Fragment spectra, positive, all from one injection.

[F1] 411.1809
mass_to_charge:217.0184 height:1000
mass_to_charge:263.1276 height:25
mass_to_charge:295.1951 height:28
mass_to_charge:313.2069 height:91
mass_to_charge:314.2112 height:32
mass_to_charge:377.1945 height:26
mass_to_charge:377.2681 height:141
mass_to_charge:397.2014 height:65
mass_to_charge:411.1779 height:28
Candidate ion formulas, none certain: C20H28KN4O3+ (62% of fragment height). The first would be C20H28N4O3 as [M+K]+. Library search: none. Observed at 2.2 min.

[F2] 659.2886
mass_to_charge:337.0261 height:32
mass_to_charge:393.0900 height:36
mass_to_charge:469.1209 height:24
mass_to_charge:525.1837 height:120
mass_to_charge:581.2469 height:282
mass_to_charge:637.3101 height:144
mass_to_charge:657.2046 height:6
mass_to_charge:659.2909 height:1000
Tentative composition C33H50NaO8P2+. Confidence 0.66. Observed at 2.6 min.
Candidates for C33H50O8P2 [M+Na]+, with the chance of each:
CC(C)(C)c1ccc(OP2(=O)OCC3(CO2)COP(=O)(Oc2ccc(C(C)(C)C)cc2C(C)(C)C)OC3)c(C(C)(C)C)c1 (0.48)
other (0.52)
Peak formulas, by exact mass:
469.1209 C21H27O8P2+ (loss of C12H23Na)
525.1837 C25H35O8P2+ (loss of C8H15Na)
581.2469 C29H43O8P2+ (loss of C4H7Na)
659.2909 precursor

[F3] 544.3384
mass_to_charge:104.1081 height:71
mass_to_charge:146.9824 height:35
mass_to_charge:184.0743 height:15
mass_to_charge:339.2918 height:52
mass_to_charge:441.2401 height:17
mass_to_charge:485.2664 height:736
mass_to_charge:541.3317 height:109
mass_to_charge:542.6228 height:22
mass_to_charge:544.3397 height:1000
Likely formula C26H52NO7P ([M+Na]+, ion C26H52NNaO7P+). Class: Glycerophospholipids. Confidence 0.91. Observed at 1.8 min.
Peak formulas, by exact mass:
104.1081 C5H14NO+
146.9824 C2H5NaO4P+
339.2918 C21H39O3+
485.2664 C23H43NaO7P+ (loss of C3H9N)
544.3397 precursor

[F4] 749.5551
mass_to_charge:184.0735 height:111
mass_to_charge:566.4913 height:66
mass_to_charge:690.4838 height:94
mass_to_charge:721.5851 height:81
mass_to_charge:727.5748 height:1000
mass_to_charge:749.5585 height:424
Composition C41H79N2NaO6P+; not identified further. This ion alone may not settle the call. Some main peaks are unassigned, so the spectrum may be mixed. Observed at 5.5 min.

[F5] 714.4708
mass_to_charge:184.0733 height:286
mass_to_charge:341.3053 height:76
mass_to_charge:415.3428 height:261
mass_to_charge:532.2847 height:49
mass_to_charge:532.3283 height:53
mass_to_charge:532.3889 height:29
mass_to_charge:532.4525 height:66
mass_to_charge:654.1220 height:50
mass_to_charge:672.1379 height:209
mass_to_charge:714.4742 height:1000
A weak lead: PS O-32:4, C38H68NO9P, [M+H]+. Confidence 0.61. Observed at 3.4 min.
Peak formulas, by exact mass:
184.0733 C5H15NO4P+
341.3053 C21H41O3+
415.3428 C24H47O5+
532.2847 C26H45O9P+•
714.4742 precursor

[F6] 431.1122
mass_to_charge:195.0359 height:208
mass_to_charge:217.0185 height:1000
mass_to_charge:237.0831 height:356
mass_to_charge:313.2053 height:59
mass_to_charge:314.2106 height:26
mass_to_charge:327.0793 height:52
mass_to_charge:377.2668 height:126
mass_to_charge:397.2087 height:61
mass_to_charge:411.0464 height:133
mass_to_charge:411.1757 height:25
Candidate ion formulas, none certain: C17H23N2O9S+ (50% of fragment height). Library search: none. Observed at 2.2 min.

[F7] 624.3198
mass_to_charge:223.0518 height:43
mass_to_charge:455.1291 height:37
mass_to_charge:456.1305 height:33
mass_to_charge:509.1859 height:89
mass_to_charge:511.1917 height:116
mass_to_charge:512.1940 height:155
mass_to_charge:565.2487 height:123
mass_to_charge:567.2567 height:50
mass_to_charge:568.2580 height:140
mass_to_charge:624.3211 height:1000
Neutral losses: C4H8 to 568.2580, C3H9N to 565.2487. No confident formula. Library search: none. Observed at 4.7 min.

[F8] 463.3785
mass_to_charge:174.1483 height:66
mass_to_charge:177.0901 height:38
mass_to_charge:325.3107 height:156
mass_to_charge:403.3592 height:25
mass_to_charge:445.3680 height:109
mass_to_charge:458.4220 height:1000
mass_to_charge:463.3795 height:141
Tentative composition C27H52NaO4+. This ion alone may not settle the call. Some main peaks are unassigned, so the spectrum may be mixed. Observed at 5.0 min.

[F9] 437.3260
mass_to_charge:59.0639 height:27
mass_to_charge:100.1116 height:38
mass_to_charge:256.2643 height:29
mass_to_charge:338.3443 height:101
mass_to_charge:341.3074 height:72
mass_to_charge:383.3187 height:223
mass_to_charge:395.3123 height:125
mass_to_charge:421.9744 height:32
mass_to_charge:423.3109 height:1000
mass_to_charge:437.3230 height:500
Candidate ion formulas, none certain: C26H45O5+ (45% of fragment height). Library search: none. Observed at 4.1 min.

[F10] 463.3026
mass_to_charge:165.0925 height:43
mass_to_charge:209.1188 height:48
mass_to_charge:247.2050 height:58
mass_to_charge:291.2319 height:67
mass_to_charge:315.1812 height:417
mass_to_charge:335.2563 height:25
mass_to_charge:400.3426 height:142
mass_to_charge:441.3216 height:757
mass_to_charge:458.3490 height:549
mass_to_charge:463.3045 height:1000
Composition C25H44NaO6+; not identified further. This ion alone may not settle the call. Some main peaks are unassigned, so the spectrum may be mixed. Observed at 1.5 min.

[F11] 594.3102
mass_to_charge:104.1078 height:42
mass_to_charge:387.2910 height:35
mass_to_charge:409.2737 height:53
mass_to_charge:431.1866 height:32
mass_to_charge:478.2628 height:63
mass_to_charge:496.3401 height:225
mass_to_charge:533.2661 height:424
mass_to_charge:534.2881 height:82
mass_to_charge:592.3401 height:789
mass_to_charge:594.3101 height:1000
Neutral losses: C2H4O2 to 534.2881. By mass alone: 104.1078 C5H14NO+. No confident formula. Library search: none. Observed at 1.5 min.

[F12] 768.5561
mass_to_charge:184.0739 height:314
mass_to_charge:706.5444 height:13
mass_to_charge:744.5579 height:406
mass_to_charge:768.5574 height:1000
Tentative composition C43H79NO8P+. Observed at 5.9 min.

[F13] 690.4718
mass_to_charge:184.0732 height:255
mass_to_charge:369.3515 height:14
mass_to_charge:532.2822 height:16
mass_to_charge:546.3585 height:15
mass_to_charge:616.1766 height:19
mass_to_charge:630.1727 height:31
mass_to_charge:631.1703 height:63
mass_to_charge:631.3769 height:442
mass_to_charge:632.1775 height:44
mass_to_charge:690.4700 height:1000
Tentative composition C36H69NO9P+. Observed at 3.1 min.

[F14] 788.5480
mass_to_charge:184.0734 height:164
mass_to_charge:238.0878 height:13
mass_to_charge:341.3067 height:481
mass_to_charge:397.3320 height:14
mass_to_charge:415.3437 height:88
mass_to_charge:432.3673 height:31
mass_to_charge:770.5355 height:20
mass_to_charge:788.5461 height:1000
Likely the lipid PS 36:2 (C42H78NO10P, [M+H]+). Confidence 0.74. Observed at 4.3 min.
Peak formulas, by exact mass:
184.0734 C5H15NO4P+
341.3067 C21H41O3+
415.3437 C24H47O5+
770.5355 C42H77NO9P+ (loss of H2O)
788.5461 precursor

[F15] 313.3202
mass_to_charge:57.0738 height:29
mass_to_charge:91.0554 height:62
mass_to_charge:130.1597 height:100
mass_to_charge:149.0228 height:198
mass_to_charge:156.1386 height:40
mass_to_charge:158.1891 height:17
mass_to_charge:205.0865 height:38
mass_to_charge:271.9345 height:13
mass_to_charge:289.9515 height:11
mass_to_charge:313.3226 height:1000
Tentative composition C19H41N2O+. Observed at 3.0 min.

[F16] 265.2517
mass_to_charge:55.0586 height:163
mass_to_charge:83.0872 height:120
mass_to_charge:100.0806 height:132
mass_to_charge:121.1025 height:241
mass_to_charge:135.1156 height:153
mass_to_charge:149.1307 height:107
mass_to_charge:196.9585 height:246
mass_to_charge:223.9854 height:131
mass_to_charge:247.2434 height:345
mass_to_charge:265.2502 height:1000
No confident formula. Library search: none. Observed at 2.8 min.

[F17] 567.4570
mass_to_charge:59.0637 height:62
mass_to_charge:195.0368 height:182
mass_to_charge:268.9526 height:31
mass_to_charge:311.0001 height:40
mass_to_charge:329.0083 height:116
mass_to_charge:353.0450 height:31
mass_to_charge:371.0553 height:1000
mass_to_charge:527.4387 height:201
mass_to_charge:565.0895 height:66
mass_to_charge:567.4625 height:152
Tentative composition C29H63N2O8+. This ion alone may not settle the call. Some main peaks are unassigned, so the spectrum may be mixed. Observed at 2.0 min.

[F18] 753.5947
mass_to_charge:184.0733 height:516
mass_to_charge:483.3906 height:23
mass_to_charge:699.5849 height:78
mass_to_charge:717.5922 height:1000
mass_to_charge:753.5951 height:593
Tentative composition C43H82N2O6P+. Observed at 5.7 min.

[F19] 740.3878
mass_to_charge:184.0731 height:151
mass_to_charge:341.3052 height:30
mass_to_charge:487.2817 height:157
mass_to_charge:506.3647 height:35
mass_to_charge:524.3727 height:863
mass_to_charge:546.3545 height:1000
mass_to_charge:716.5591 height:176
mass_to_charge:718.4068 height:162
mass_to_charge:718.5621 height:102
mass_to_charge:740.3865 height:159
Candidate ion formulas, none certain: C37H58NO14+ (68% of fragment height). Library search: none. Observed at 2.2 min.

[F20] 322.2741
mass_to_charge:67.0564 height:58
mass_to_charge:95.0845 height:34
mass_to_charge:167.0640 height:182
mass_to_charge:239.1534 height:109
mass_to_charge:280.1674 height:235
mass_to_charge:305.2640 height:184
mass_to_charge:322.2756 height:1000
Tentative composition C20H36NO2+. Observed at 1.8 min.

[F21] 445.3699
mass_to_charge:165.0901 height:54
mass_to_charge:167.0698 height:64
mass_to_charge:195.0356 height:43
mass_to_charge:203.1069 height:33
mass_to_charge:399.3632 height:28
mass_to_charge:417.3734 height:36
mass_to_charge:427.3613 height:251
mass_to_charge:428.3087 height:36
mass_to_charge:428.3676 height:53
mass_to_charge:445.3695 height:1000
Tentative composition C29H49O3+. The call may need more than this one scan. Confidence 0.52. Observed at 4.5 min.
Peak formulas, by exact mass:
203.1069 C13H15O2+
399.3632 C28H47O+ (loss of CH2O2)
417.3734 C28H49O2+ (loss of CO)
427.3613 C29H47O2+ (loss of H2O)
445.3695 precursor

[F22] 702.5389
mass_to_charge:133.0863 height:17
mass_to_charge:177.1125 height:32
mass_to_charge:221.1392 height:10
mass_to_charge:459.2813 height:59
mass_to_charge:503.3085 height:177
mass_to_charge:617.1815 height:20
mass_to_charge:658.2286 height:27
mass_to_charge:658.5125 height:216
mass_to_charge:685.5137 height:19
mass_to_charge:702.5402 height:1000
No confident formula. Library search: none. Observed at 1.9 min.

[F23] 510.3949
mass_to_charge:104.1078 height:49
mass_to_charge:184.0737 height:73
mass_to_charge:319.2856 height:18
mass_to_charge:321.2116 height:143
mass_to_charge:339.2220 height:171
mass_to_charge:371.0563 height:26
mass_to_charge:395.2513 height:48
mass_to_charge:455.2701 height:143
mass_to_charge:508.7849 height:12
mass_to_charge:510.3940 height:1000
Tentative composition C26H57NO6P+. A better scan would help confirm this. Observed at 2.8 min.

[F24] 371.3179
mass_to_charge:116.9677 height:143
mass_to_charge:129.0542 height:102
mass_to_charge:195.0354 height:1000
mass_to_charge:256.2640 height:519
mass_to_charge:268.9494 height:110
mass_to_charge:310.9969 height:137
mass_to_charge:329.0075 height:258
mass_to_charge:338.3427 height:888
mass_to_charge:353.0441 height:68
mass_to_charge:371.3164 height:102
Tentative composition C22H43O4+. The call may need more than this one scan. Some main peaks are unassigned, so the spectrum may be mixed. Observed at 4.2 min.

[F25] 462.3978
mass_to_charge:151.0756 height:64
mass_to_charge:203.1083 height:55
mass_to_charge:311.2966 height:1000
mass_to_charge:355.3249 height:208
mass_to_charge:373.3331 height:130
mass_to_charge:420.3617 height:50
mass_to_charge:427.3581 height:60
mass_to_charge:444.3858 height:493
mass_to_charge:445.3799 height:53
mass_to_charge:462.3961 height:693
Candidate ion formulas, none certain: C29H52NO3+ (61% of fragment height). The first would be C29H51NO3 as [M+H]+. Assuming C29H52NO3+: assigned ions: 444.3858 C29H50NO2+, 427.3581 C29H47O2+, 311.2966 C20H39O2+, 203.1083 C13H15O2+, 151.0756 C9H11O2+. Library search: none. Observed at 4.1 min.

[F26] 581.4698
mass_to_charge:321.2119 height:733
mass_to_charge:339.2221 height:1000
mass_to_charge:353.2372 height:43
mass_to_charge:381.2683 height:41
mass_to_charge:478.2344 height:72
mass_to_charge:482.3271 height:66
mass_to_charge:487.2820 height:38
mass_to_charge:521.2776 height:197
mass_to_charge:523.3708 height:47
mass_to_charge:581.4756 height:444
Candidate ion formulas, none certain: C37H61N2O3+ (45% of fragment height). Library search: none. Observed at 2.5 min.

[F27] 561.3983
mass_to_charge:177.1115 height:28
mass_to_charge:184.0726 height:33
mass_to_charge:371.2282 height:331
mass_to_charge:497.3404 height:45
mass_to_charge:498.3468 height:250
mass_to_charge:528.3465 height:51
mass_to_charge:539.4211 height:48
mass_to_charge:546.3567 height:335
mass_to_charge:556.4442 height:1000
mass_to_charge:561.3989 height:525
Composition C28H58NaO9+; not identified further. This ion alone may not settle the call. Some main peaks are unassigned, so the spectrum may be mixed. Observed at 1.6 min.

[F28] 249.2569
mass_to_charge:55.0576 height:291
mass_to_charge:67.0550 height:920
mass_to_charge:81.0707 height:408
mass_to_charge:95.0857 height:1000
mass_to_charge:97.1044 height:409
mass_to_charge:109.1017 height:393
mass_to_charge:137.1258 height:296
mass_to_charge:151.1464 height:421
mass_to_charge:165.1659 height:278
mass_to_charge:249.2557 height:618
By mass alone: 109.1017 C8H13+, 95.0857 C7H11+, 81.0707 C6H9+, 67.0550 C5H7+. No confident formula. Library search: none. Observed at 3.7 min.

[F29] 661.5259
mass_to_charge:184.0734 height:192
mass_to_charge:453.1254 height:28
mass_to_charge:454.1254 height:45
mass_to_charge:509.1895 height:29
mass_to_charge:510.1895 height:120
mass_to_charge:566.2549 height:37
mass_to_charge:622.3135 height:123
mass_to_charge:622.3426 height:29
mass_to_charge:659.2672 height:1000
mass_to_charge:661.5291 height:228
Composition C36H74N2O6P+; not identified further. Some main peaks are unassigned, so the spectrum may be mixed. Observed at 4.7 min.

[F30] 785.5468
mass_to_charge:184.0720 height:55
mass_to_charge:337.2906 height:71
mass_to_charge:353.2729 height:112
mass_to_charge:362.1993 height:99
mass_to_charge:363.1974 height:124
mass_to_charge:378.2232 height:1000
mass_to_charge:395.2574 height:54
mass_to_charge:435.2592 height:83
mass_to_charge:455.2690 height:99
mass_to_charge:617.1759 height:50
Tentative composition C42H78N2O9P+. Confidence 0.56. Observed at 2.8 min.
Peak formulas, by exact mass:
337.2906 C25H37+
362.1993 C20H28NO5+
363.1974 C24H27O3+
455.2690 C23H40N2O5P+

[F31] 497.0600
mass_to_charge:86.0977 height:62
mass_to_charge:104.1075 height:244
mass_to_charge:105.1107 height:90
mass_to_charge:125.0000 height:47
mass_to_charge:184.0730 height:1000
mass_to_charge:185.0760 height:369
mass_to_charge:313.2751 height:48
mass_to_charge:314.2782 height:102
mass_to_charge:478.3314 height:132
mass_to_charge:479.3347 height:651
By mass alone: 104.1075 C5H14NO+, 86.0977 C5H12N+. Often a marker: 104.1075 (choline); isomers are possible. No confident formula. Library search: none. Observed at 1.6 min.

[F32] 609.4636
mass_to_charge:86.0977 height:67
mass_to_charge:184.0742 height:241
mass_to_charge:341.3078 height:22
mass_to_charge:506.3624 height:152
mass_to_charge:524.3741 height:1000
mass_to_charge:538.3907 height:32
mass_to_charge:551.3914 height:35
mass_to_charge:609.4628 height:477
By mass alone: 86.0977 C5H12N+. Candidate ion formulas, none certain: C38H61N2O4+ (89% of fragment height). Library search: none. Observed at 2.4 min.

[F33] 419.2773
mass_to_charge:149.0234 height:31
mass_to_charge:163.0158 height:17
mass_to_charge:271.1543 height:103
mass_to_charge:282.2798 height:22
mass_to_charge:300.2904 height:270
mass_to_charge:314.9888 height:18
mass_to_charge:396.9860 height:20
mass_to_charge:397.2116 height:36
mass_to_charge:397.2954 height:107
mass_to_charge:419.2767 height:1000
Composition C23H40NaO5+; not identified further. This ion alone may not settle the call. Observed at 1.6 min.

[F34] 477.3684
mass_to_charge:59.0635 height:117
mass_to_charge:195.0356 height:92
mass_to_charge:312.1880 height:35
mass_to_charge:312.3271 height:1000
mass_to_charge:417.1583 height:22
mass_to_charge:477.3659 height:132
Candidate ion formulas, none certain: C28H49N2O4+ (47% of fragment height). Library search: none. Observed at 4.9 min.

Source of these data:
Source: Mus musculus
Time: 10.5 months of age
Material: plasma
Method: QTOF positive mode
Treatment: western diet (maternal)
Title: Metabolomics Workbench ST000779 - GNPS - Lipidomics pilot project for mice exposure to bisphenol A and high fat diets
Keywords: Metabolomics Workbench, ST000779, MS analysis
Accession: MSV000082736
